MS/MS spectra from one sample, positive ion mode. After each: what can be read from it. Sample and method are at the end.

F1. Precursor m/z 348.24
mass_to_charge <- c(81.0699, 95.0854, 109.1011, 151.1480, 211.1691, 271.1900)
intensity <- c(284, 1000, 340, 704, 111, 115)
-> Low-mass fragments fit 151.1480 C11H19+, 109.1011 C8H13+, 95.0854 C7H11+, 81.0699 C6H9+. RT = 611 s

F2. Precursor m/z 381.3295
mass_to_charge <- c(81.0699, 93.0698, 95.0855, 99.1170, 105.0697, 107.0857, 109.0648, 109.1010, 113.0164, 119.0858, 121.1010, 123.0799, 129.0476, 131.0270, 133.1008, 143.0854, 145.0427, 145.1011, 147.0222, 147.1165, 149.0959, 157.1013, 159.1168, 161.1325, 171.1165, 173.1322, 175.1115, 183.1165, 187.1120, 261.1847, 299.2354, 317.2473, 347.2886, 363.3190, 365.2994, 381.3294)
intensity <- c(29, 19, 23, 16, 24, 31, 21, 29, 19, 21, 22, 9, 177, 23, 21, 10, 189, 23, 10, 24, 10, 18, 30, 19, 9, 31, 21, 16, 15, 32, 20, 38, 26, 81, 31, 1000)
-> Low-mass fragments fit 173.1322 C13H17+, 161.1325 C12H17+, 159.1168 C12H15+, 157.1013 C12H13+, 149.0959 C10H13O+, 147.1165 C11H15+, 143.0854 C11H11+, 121.1010 C9H13+, 119.0858 C9H11+, 109.1010 C8H13+, 109.0648 C7H9O+, 107.0857 C8H11+, 105.0697 C8H9+, 99.1170 C7H15+, 95.0855 C7H11+, 93.0698 C7H9+, 81.0699 C6H9+. RT = 597 s

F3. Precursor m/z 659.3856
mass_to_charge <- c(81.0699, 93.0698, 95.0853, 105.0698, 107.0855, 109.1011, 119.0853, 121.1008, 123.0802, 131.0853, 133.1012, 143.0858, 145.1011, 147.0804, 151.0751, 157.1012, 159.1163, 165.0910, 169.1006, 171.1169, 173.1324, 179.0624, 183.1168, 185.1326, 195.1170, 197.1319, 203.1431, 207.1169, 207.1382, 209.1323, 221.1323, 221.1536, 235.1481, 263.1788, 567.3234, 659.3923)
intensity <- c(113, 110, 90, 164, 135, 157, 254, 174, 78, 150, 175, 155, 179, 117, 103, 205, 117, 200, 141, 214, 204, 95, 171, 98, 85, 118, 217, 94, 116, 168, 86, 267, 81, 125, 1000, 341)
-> Low-mass fragments fit 173.1324 C13H17+, 171.1169 C13H15+, 169.1006 C13H13+, 165.0910 C10H13O2+, 159.1163 C12H15+, 157.1012 C12H13+, 143.0858 C11H11+, 131.0853 C10H11+, 123.0802 C8H11O+, 121.1008 C9H13+, 119.0853 C9H11+, 109.1011 C8H13+, 107.0855 C8H11+, 105.0698 C8H9+, 95.0853 C7H11+, 93.0698 C7H9+, 81.0699 C6H9+. RT = 620 s

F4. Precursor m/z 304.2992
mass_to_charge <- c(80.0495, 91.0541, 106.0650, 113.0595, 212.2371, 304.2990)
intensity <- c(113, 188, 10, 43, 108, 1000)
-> Low-mass fragments fit 106.0650 C7H8N+, 91.0541 C7H7+, 80.0495 C5H6N+. Commonly read as 91.0541 (benzyl or tropylium), though other structures fit. RT = 623 s

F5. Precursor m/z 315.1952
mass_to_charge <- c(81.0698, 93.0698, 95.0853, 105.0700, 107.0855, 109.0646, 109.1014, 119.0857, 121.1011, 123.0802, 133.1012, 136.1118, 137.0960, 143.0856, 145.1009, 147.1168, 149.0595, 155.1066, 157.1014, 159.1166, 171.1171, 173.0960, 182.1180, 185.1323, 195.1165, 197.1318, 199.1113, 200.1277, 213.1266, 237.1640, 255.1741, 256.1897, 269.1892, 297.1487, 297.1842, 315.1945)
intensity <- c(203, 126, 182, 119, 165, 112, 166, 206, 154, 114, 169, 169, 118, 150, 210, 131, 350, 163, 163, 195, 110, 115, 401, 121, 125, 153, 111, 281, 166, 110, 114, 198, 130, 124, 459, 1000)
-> Low-mass fragments fit 171.1171 C13H15+, 159.1166 C12H15+, 157.1014 C12H13+, 155.1066 C9H15O2+, 147.1168 C11H15+, 143.0856 C11H11+, 137.0960 C9H13O+, 136.1118 C9H14N+, 123.0802 C8H11O+, 121.1011 C9H13+, 119.0857 C9H11+, 109.1014 C8H13+, 109.0646 C7H9O+, 107.0855 C8H11+, 105.0700 C8H9+, 95.0853 C7H11+, 93.0698 C7H9+, 81.0698 C6H9+. RT = 597 s

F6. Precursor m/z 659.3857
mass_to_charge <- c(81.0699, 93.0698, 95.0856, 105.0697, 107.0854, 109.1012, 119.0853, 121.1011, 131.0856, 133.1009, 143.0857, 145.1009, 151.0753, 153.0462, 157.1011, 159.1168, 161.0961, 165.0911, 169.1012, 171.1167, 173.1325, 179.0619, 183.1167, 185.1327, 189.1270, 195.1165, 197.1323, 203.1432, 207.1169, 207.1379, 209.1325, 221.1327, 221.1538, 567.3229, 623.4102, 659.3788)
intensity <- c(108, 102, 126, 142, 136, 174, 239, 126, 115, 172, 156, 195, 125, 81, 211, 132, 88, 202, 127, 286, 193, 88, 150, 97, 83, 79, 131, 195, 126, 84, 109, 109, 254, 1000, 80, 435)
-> Low-mass fragments fit 173.1325 C13H17+, 171.1167 C13H15+, 169.1012 C13H13+, 165.0911 C10H13O2+, 159.1168 C12H15+, 157.1011 C12H13+, 151.0753 C9H11O2+, 143.0857 C11H11+, 131.0856 C10H11+, 121.1011 C9H13+, 119.0853 C9H11+, 109.1012 C8H13+, 107.0854 C8H11+, 105.0697 C8H9+, 95.0856 C7H11+, 93.0698 C7H9+, 81.0699 C6H9+. RT = 608 s

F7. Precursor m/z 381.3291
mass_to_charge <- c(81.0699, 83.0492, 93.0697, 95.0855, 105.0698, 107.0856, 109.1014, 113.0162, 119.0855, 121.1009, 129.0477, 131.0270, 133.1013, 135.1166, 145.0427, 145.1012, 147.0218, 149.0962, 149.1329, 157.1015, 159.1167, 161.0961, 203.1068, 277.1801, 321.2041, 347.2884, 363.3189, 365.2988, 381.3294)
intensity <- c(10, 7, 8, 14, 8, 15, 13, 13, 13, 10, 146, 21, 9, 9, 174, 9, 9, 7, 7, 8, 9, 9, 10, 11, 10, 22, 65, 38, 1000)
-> Low-mass fragments fit 159.1167 C12H15+, 135.1166 C10H15+, 121.1009 C9H13+, 119.0855 C9H11+, 109.1014 C8H13+, 107.0856 C8H11+, 95.0855 C7H11+, 81.0699 C6H9+. RT = 622 s

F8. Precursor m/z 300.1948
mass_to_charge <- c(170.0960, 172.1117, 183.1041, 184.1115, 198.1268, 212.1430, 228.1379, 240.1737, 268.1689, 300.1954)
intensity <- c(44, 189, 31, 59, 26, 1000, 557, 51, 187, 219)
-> Low-mass fragments fit 172.1117 C12H14N+. RT = 628 s

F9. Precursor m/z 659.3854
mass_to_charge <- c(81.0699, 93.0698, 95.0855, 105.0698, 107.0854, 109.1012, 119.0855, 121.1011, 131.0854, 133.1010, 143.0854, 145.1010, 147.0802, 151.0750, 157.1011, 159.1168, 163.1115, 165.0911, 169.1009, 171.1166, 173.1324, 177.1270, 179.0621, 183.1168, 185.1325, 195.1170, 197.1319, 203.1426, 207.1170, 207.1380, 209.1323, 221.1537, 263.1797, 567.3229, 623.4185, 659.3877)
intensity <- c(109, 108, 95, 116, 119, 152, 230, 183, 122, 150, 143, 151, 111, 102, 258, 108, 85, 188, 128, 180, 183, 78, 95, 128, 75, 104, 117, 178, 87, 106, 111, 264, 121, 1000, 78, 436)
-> Low-mass fragments fit 173.1324 C13H17+, 171.1166 C13H15+, 169.1009 C13H13+, 165.0911 C10H13O2+, 163.1115 C11H15O+, 159.1168 C12H15+, 157.1011 C12H13+, 143.0854 C11H11+, 131.0854 C10H11+, 121.1011 C9H13+, 119.0855 C9H11+, 109.1012 C8H13+, 107.0854 C8H11+, 105.0698 C8H9+, 95.0855 C7H11+, 93.0698 C7H9+, 81.0699 C6H9+. RT = 614 s

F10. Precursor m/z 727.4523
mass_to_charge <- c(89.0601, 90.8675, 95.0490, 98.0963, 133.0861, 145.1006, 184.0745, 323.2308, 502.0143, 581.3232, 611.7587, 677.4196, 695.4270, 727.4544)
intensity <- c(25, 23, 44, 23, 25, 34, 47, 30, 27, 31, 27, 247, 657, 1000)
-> Low-mass fragments fit 95.0490 C6H7O+. RT = 594 s

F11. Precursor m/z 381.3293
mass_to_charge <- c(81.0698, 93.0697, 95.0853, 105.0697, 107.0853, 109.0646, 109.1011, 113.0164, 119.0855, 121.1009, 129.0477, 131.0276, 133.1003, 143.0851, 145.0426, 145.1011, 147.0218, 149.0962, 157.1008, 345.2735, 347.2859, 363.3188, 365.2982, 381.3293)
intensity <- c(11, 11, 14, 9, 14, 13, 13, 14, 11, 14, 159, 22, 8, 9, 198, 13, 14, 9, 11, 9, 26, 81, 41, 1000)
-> Low-mass fragments fit 157.1008 C12H13+, 121.1009 C9H13+, 119.0855 C9H11+, 109.1011 C8H13+, 109.0646 C7H9O+, 107.0853 C8H11+, 95.0853 C7H11+, 93.0697 C7H9+, 81.0698 C6H9+. RT = 613 s

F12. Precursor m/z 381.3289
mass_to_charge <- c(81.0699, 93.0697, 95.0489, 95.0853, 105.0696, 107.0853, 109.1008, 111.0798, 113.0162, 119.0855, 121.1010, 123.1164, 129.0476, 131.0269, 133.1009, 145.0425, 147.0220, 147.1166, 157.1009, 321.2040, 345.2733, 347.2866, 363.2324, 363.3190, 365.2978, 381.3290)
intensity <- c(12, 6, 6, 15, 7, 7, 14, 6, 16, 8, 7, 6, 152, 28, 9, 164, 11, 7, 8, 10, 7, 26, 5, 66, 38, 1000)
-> Low-mass fragments fit 157.1009 C12H13+, 109.1008 C8H13+, 95.0853 C7H11+, 81.0699 C6H9+. RT = 635 s

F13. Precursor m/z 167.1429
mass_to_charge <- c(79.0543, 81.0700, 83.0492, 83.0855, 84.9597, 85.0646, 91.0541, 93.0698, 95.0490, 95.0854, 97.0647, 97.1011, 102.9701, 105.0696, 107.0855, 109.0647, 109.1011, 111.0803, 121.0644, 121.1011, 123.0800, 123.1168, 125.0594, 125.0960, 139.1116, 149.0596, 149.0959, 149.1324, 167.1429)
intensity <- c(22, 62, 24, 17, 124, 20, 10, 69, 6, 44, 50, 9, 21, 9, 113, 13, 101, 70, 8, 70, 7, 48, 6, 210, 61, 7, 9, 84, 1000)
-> Low-mass fragments fit 149.1324 C11H17+, 139.1116 C9H15O+, 125.0960 C8H13O+, 123.1168 C9H15+, 121.1011 C9H13+, 111.0803 C7H11O+, 109.1011 C8H13+, 109.0647 C7H9O+, 107.0855 C8H11+, 97.0647 C6H9O+, 95.0854 C7H11+, 93.0698 C7H9+, 85.0646 C5H9O+, 83.0855 C6H11+, 83.0492 C5H7O+, 81.0700 C6H9+, 79.0543 C6H7+. RT = 604 s

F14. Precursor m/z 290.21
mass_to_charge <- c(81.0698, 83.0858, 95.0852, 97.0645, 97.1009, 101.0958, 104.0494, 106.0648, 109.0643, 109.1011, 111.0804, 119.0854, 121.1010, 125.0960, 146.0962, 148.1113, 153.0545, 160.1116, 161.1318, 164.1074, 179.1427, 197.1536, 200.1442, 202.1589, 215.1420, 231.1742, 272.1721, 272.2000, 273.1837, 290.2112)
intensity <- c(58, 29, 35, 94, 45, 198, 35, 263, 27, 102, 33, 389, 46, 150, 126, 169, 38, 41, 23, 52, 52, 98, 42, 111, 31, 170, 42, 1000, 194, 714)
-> Low-mass fragments fit 146.0962 C10H12N+, 125.0960 C8H13O+, 119.0854 C9H11+, 109.1011 C8H13+, 106.0648 C7H8N+, 101.0958 C6H13O+, 97.0645 C6H9O+, 81.0698 C6H9+. RT = 631 s

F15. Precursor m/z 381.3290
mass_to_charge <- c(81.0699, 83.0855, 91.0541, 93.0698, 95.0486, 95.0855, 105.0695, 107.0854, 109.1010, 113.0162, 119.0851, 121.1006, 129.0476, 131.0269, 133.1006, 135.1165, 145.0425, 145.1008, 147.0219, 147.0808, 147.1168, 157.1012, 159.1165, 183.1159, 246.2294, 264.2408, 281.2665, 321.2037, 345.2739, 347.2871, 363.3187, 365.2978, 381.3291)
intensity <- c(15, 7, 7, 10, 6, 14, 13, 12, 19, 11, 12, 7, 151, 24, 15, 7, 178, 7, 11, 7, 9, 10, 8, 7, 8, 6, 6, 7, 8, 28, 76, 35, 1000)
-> Low-mass fragments fit 157.1012 C12H13+, 147.1168 C11H15+, 119.0851 C9H11+, 109.1010 C8H13+, 107.0854 C8H11+, 105.0695 C8H9+, 95.0855 C7H11+, 93.0698 C7H9+, 81.0699 C6H9+. RT = 629 s

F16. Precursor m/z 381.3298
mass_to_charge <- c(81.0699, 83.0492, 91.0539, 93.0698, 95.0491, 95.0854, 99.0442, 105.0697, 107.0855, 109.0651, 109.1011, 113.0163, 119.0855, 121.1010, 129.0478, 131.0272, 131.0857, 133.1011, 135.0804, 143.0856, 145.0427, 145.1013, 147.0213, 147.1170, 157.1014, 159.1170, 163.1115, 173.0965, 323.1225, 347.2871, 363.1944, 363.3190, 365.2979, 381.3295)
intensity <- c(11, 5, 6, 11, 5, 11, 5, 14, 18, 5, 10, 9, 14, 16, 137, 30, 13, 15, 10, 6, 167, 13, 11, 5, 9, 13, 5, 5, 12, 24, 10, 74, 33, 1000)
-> Low-mass fragments fit 159.1170 C12H15+, 157.1014 C12H13+, 135.0804 C9H11O+, 131.0857 C10H11+, 121.1010 C9H13+, 119.0855 C9H11+, 109.1011 C8H13+, 107.0855 C8H11+, 105.0697 C8H9+, 95.0854 C7H11+, 93.0698 C7H9+, 81.0699 C6H9+. RT = 607 s
